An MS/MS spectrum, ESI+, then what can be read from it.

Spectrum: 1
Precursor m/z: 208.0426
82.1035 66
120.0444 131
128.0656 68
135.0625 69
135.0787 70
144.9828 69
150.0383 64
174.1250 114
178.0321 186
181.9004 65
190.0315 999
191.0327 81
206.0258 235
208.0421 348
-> Best ion formula, uncertain: C10H10NO2S+. Retention 3.0 min.
Peak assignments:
  m/z 120.0444 C7H6NO+
  m/z 178.0321 C9H8NOS+
  m/z 190.0315 C10H8NOS+
  m/z 208.0421 C10H10NO2S+ (precursor)

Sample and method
Source: Pseudomonas
Mass spectrometer: maXis
Preparation in this study: Bacterial cultures extracted with ethyl acetate or methanol; LC-MS on a maXis qTOF.
This injection: extract: ethyl acetate
Data set: Pseudomonas Isolates HumanLung CF
